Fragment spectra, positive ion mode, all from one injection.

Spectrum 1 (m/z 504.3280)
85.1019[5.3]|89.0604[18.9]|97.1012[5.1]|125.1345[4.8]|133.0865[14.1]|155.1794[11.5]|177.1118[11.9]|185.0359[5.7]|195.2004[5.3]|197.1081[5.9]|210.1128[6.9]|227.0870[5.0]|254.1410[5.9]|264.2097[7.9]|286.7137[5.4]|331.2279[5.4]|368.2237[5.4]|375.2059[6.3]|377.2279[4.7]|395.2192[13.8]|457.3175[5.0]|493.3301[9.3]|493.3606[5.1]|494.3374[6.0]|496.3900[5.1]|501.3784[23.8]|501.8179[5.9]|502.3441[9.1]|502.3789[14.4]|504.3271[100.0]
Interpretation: Fragments with one fitting formula: 155.1794 C11H23+, 97.1012 C7H13+, 89.0604 C4H9O2+, 85.1019 C6H13+. Possible markers: 89.0604 (polyethylene glycol unit). RT = 428 s

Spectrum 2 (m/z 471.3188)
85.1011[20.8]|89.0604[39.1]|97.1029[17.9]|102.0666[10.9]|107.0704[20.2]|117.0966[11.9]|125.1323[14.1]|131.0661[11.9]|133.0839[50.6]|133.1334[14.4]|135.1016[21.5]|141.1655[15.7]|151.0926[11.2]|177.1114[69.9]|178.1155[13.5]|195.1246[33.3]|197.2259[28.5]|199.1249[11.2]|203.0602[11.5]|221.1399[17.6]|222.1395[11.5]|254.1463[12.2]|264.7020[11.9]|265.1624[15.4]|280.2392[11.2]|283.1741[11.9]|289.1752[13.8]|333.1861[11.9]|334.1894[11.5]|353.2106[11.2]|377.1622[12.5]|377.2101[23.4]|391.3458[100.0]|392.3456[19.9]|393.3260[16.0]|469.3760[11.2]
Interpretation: Ion formula probably C22H47O10+. Much of the strong signal is not assigned to this ion. RT = 429 s

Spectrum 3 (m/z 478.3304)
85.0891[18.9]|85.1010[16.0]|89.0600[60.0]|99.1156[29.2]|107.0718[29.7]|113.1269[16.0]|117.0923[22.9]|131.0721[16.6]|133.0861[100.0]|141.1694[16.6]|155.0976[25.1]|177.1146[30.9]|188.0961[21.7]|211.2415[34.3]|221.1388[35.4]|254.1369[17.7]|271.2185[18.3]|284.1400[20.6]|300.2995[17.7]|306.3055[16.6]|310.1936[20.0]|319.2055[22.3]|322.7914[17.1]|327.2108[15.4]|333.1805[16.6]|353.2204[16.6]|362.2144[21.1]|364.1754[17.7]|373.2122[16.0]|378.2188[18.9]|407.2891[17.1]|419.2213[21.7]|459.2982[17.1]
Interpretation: Fragments with one fitting formula: 99.1156 C7H15+, 89.0600 C4H9O2+, 85.1010 C6H13+. Possible markers: 89.0600 (polyethylene glycol unit). Ranked ion formulas (unconfirmed): C24H49NO6P+ (score 0.27, explains 91%). RT = 447 s

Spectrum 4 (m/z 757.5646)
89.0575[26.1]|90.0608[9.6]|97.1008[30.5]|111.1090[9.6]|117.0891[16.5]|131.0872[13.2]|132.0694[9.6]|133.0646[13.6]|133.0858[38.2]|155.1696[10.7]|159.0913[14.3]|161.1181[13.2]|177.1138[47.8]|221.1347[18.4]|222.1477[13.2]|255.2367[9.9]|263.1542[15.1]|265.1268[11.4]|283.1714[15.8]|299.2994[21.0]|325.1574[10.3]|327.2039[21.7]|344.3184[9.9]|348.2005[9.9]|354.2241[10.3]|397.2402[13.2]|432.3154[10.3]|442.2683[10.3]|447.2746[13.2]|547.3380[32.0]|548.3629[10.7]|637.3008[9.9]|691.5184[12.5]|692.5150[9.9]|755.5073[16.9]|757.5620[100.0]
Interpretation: Ion formula probably C39H81O13+. This scan alone may not settle the call. RT = 452 s

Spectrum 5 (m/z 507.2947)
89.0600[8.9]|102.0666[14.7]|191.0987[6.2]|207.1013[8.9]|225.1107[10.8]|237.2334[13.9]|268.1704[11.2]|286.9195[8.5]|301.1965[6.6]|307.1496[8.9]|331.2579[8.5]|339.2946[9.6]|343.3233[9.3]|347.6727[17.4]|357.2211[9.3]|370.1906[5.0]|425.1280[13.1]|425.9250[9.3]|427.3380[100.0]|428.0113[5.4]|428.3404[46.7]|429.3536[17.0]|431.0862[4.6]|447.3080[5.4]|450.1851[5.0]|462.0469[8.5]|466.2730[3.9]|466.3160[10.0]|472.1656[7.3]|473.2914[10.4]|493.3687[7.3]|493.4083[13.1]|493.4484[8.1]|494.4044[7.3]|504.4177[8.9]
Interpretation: Precursor loses SO3 to 427.3380. Fragments with one fitting formula: 89.0600 C4H9O2+. RT = 464 s

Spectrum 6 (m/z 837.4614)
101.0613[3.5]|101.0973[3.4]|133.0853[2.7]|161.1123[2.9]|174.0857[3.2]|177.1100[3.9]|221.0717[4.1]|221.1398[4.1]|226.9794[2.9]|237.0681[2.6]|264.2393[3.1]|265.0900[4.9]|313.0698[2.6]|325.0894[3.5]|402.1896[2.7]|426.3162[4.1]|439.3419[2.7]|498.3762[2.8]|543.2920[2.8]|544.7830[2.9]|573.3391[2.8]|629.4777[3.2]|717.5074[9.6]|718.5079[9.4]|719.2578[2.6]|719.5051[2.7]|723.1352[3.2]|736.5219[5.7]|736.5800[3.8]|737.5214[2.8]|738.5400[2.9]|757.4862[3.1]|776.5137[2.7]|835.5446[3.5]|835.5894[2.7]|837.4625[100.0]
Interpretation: Fragments with one fitting formula: 101.0613 C5H9O2+. RT = 473 s

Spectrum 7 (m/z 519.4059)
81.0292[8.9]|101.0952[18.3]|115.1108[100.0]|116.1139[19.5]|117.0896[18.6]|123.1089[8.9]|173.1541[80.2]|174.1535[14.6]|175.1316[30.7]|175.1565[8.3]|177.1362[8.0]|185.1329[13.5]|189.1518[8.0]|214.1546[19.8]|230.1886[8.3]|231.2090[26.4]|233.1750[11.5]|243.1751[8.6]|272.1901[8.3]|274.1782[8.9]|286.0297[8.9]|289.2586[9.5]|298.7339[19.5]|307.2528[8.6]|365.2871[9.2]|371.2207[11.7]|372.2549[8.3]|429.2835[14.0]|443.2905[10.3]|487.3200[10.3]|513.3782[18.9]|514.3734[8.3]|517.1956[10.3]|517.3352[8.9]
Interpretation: Ranked ion formulas (unconfirmed): C32H55O5+ (score 0.36, explains 55%). RT = 493 s

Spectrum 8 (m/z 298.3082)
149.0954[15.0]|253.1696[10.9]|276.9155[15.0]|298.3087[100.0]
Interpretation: Ion formula probably C19H40NO+. This scan alone may not settle the call. RT = 494 s

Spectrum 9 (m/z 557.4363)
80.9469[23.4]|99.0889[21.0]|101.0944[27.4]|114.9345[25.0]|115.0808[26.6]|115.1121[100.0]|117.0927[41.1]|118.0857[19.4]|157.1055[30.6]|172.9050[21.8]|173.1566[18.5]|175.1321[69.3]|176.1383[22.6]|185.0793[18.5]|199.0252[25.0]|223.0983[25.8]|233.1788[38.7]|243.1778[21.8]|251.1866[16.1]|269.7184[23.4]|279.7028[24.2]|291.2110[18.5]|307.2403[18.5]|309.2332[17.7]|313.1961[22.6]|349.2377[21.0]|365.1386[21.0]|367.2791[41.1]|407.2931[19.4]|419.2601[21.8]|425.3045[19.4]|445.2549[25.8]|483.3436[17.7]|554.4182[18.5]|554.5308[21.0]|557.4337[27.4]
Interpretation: Fragments with one fitting formula: 118.0857 C5H12NO2+, 117.0927 C6H13O2+. RT = 514 s

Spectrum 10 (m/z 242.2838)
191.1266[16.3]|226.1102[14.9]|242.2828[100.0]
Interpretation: Ion formula probably C16H36N+. This scan alone may not settle the call. RT = 547 s

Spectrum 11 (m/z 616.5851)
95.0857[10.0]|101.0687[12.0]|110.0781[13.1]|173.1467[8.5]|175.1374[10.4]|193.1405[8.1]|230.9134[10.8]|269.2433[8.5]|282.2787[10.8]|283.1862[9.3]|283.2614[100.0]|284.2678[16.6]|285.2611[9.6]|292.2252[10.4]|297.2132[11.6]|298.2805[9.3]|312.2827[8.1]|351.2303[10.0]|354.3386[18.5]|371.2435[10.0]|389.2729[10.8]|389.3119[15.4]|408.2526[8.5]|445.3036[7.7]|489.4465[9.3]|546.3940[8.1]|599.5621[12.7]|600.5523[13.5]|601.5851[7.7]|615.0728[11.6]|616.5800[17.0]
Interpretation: Precursor loses NH3 to 599.5621. Ranked ion formulas (unconfirmed): C37H78NO5+ (score 0.69, explains 55%). The first would be C37H74O5 as [M+NH4]+. Assuming C37H78NO5+: main product ions: 600.5523 C36H74NO5+, 599.5621 C37H75O5+, 489.4465 C29H61O5+, 285.2611 C21H33+, 283.2614 C18H35O2+, 282.2787 C18H36NO+, 95.0857 C7H11+. RT = 589 s

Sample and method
Organism or sample type: Homo sapiens
Instrument: maXis
Preparation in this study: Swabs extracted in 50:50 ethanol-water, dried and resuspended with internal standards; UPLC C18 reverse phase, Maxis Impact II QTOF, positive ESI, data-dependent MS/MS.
Clinical group: healthy
Time: Week 8
Method: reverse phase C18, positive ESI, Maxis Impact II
Material: skin swab, lower back
Dataset: Lululemon clothes study
